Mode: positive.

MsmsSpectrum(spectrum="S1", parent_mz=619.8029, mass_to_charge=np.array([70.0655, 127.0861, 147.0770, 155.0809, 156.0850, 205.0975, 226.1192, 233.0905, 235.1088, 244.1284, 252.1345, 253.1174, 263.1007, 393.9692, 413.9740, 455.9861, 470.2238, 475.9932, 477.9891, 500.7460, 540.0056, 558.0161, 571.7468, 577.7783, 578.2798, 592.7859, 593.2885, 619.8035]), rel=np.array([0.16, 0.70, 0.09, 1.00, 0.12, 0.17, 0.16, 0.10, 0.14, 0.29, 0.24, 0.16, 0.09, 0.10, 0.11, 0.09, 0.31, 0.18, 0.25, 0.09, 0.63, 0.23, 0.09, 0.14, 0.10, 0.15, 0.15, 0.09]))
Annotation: Fragments with one fitting formula: 70.0655 C4H8N+. Retention time: 52 s.

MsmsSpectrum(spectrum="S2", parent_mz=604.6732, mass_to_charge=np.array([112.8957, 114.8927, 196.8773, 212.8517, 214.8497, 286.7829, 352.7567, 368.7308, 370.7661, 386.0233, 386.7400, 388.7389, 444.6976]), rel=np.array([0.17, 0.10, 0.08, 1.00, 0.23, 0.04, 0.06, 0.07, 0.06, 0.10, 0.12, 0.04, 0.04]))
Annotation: Likely inorganic or metal-containing ion. Confidence 0.80. Retention time: 15 s.

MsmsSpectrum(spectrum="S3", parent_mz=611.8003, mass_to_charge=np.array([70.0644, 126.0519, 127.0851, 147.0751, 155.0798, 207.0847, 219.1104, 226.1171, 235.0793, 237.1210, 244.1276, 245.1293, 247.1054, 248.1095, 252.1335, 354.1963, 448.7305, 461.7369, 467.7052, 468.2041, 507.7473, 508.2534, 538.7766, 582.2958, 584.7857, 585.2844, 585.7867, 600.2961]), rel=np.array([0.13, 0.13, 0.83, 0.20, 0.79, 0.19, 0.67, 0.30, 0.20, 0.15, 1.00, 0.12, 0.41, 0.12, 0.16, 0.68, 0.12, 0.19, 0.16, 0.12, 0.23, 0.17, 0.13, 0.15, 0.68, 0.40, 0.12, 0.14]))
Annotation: Fragments with one fitting formula: 147.0751 C5H11N2O3+, 70.0644 C4H8N+. Retention time: 129 s.

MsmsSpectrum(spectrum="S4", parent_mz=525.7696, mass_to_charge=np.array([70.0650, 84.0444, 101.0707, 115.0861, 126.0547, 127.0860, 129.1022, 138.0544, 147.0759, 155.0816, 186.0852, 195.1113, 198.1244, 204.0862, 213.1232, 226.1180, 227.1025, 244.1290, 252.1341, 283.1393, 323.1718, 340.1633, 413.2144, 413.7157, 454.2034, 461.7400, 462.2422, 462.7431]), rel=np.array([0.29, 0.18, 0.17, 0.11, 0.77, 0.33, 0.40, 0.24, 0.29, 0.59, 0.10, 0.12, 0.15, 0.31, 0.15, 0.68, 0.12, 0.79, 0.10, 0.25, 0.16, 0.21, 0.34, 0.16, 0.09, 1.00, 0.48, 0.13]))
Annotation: Fragments with one fitting formula: 147.0759 C5H11N2O3+, 129.1022 C6H13N2O+, 115.0861 C5H11N2O+, 101.0707 C4H9N2O+, 84.0444 C4H6NO+, 70.0650 C4H8N+. Retention time: 42 s.

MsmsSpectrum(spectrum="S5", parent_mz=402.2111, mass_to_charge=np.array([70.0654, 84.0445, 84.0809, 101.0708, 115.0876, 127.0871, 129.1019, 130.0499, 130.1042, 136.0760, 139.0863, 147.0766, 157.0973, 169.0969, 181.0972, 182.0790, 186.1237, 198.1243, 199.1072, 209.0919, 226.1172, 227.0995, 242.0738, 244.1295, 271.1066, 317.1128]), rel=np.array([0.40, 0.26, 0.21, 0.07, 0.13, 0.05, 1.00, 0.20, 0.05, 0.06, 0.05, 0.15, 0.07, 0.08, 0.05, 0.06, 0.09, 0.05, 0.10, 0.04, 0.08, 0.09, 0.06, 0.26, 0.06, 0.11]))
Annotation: Fragments with one fitting formula: 136.0760 C8H10NO+, 130.0499 C5H8NO3+, 101.0708 C4H9N2O+, 84.0809 C5H10N+, 84.0445 C4H6NO+, 70.0654 C4H8N+. Retention time: 37 s.

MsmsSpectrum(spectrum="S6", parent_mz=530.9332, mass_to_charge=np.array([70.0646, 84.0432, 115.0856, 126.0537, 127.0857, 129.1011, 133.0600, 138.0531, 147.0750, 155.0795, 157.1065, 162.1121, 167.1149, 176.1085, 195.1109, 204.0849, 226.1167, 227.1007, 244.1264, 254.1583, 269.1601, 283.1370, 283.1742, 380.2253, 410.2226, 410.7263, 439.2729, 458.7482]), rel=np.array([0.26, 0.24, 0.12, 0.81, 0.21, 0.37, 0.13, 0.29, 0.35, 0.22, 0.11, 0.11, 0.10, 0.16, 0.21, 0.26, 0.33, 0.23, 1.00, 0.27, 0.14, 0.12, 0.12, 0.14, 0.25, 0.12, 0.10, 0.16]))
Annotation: Fragments with one fitting formula: 115.0856 C5H11N2O+, 84.0432 C4H6NO+, 70.0646 C4H8N+. Retention time: 139 s.

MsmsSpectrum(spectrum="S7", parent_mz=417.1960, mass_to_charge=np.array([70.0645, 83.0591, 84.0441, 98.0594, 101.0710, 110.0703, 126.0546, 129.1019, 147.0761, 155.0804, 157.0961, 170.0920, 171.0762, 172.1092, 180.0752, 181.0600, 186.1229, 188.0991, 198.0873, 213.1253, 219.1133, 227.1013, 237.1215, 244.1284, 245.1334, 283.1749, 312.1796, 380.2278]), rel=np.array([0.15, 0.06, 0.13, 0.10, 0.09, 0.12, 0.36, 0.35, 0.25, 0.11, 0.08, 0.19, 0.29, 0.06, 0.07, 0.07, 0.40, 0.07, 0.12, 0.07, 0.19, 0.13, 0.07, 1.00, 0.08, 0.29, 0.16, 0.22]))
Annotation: Fragments with one fitting formula: 147.0761 C5H11N2O3+, 110.0703 C5H8N3+, 101.0710 C4H9N2O+, 84.0441 C4H6NO+, 70.0645 C4H8N+. Retention time: 65 s.

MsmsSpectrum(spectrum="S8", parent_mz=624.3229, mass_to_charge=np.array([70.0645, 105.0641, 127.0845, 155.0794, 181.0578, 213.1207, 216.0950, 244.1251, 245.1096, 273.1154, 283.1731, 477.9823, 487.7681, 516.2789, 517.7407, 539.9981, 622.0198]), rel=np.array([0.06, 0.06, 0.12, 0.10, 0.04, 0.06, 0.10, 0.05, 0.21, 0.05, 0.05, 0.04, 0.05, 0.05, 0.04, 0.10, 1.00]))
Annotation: Best ion formula, uncertain: C28H50NO14+. The call may need more than this one scan. Some main peaks are unassigned, so the spectrum may be mixed. Retention time: 148 s.

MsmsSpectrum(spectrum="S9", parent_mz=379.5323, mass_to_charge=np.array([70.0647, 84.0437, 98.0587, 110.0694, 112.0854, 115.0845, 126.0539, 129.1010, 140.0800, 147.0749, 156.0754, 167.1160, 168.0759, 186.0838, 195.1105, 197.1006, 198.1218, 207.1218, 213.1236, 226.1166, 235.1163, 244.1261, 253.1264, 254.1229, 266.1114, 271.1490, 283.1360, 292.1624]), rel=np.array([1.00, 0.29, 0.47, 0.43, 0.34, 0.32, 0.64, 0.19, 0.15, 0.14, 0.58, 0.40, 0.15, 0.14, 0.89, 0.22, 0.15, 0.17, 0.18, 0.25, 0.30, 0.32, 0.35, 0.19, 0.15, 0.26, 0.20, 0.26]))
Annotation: Fragments with one fitting formula: 168.0759 C7H10N3O2+, 156.0754 C6H10N3O2+, 84.0437 C4H6NO+, 70.0647 C4H8N+. Retention time: 143 s.

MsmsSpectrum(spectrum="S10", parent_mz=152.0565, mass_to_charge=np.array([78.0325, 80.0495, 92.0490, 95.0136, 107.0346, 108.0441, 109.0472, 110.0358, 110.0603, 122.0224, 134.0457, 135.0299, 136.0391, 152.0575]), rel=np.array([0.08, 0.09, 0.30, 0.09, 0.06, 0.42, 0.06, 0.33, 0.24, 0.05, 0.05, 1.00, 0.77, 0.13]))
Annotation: Composition C5H6N5O+; not identified further. This scan alone may not settle the call. Retention time: 30 s.

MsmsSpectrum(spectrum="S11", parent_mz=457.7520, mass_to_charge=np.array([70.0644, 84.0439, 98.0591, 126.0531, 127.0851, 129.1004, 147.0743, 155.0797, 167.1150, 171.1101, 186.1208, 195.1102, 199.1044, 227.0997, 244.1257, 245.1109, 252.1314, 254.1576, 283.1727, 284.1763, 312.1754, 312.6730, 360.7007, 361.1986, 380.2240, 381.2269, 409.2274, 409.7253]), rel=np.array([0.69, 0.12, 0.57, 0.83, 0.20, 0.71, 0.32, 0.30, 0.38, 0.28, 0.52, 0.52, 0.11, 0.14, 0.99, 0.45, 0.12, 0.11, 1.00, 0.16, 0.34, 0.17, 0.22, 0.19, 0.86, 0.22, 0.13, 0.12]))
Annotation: Fragments with one fitting formula: 84.0439 C4H6NO+, 70.0644 C4H8N+. Retention time: 149 s.

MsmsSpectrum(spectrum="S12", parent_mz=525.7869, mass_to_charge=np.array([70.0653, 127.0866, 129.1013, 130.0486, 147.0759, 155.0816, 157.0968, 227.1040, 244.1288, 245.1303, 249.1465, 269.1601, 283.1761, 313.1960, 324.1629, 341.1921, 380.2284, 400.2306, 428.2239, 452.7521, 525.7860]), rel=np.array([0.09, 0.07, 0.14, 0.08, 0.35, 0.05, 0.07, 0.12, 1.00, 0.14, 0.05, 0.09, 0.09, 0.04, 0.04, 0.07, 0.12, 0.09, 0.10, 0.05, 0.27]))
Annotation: Fragments with one fitting formula: 157.0968 C7H13N2O2+, 147.0759 C5H11N2O3+, 130.0486 C5H8NO3+, 127.0866 C6H11N2O+, 70.0653 C4H8N+. Retention time: 79 s.

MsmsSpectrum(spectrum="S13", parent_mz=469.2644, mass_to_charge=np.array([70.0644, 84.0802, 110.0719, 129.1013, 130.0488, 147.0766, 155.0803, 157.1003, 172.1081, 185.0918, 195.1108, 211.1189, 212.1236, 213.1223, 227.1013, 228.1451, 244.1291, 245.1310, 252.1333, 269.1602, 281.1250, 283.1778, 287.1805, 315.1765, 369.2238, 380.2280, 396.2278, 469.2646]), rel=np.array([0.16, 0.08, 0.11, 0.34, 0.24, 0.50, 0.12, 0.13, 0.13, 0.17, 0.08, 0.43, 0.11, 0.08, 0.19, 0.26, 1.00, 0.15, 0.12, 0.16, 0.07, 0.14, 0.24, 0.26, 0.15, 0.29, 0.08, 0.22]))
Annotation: Fragments with one fitting formula: 157.1003 C12H13+, 130.0488 C5H8NO3+, 84.0802 C5H10N+, 70.0644 C4H8N+. Ranked ion formulas (unconfirmed): C22H37N4O7+ 0.08. Retention time: 44 s.

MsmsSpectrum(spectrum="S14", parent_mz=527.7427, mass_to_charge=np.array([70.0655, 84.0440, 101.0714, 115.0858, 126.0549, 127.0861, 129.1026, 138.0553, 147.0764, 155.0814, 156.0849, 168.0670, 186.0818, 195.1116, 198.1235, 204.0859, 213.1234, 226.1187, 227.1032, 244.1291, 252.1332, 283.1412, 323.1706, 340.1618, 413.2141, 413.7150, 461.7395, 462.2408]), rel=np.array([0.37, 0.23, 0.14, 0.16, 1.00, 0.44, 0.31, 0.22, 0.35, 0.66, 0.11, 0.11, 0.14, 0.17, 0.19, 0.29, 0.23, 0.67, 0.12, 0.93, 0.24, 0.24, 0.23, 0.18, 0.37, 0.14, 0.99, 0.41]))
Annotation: Fragments with one fitting formula: 138.0553 C7H8NO2+, 129.1026 C6H13N2O+, 126.0549 C6H8NO2+, 115.0858 C5H11N2O+, 101.0714 C4H9N2O+, 84.0440 C4H6NO+, 70.0655 C4H8N+. Retention time: 41 s.

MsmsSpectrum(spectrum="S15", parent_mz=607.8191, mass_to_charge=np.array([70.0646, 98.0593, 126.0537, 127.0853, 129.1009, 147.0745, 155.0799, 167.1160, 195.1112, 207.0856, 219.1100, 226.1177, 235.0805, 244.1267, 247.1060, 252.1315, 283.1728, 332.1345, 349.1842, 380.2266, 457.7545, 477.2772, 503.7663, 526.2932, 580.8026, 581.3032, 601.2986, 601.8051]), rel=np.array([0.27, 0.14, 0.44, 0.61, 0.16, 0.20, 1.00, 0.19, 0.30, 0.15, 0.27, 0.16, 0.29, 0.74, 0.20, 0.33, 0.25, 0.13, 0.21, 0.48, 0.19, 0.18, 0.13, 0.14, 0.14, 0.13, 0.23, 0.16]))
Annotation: Fragments with one fitting formula: 70.0646 C4H8N+. Retention time: 164 s.

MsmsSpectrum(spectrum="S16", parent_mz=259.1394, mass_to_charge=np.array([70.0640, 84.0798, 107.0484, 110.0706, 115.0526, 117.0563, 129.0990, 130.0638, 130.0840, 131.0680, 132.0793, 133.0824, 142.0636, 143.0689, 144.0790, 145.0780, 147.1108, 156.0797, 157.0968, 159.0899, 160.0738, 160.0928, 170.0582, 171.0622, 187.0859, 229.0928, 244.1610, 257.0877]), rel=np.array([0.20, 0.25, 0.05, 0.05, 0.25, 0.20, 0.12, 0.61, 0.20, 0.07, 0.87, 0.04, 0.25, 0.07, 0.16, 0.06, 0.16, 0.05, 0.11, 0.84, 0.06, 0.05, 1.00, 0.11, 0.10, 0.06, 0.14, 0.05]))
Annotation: Fragments with one fitting formula: 157.0968 C7H13N2O2+, 84.0798 C5H10N+, 70.0640 C4H8N+. Retention time: 134 s.

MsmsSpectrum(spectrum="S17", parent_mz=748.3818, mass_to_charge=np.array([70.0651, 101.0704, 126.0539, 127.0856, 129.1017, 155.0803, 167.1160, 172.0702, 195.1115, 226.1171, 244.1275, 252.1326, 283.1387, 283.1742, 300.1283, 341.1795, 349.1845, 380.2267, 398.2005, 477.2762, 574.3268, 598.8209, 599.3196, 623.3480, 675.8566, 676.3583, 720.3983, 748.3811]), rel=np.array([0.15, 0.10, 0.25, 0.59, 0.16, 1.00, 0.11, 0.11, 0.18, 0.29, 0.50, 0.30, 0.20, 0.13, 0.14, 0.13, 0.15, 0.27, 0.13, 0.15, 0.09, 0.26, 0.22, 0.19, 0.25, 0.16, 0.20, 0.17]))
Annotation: Fragments with one fitting formula: 172.0702 C6H10N3O3+, 101.0704 C4H9N2O+, 70.0651 C4H8N+. Retention time: 165 s.

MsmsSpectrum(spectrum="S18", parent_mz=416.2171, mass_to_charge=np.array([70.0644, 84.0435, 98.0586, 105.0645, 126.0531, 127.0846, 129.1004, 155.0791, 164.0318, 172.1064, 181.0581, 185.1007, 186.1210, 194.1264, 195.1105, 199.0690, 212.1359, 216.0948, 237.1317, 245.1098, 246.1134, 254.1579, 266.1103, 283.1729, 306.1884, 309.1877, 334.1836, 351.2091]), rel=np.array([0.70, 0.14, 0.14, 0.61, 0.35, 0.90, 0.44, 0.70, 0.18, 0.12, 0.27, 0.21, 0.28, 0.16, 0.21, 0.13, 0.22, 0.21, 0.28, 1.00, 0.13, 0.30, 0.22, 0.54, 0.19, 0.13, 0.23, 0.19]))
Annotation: Fragments with one fitting formula: 84.0435 C4H6NO+, 70.0644 C4H8N+. Retention time: 148 s.

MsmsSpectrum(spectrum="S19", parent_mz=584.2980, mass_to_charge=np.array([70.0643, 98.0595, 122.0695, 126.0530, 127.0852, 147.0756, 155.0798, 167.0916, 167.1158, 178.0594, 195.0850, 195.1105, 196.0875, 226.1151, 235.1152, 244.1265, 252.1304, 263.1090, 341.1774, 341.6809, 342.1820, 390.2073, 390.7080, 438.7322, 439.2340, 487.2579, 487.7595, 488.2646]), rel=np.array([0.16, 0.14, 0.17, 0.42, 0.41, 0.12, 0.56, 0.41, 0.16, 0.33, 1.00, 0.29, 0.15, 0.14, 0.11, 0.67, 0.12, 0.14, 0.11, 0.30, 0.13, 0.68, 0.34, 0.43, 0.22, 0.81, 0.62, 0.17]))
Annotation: Fragments with one fitting formula: 147.0756 C5H11N2O3+, 70.0643 C4H8N+. Retention time: 134 s.

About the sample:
Organism or sample type: Homo sapiens
Acquired on: maXis
Preparation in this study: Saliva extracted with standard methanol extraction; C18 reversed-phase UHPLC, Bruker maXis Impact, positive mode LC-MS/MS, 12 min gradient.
Extract: methanol
Material: saliva
Time: time point 9
Data set: SEED - Saliva Metabolomics
Accession: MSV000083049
